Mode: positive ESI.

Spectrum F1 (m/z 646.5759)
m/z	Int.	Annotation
81.0713	5	C6H9+
89.0607	7
103.0757	67	C5H11O2+
133.0876	5
147.0488	5
147.1035	23	C7H15O3+
147.1181	7	C11H15+
200.2373	100	C13H30N+
201.2428	9
255.2349	6	C16H31O2+
269.2518	17
309.2823	7	C20H37O2+
564.8276	5
632.9276	5
ID: Best ion formula, uncertain: C41H76NO4+. This scan alone may not settle the call. (p = 0.69). Retention time: 629 s.

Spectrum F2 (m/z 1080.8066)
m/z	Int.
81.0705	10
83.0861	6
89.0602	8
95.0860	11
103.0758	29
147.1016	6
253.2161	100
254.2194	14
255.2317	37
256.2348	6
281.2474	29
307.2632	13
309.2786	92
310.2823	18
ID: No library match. No confident formula. Small ions: 89.0602 C4H9O2+, 83.0861 C6H11+. Retention time: 627 s.

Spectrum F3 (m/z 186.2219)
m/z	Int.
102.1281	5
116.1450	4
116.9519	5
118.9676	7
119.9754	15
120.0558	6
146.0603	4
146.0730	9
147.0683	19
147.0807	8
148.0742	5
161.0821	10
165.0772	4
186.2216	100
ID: Best ion formula, uncertain: C12H28N+. May be an in-source fragment. Retention time: 626 s.

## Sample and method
Sample origin: Homo sapiens
MS platform: Q Exactive
Preparation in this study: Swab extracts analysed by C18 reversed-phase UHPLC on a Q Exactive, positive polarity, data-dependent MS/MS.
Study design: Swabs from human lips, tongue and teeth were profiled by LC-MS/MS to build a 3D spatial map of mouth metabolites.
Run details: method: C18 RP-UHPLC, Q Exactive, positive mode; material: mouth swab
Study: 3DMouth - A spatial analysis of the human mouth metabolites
Tags: Human, Swab, Mouth, Teeth
MassIVE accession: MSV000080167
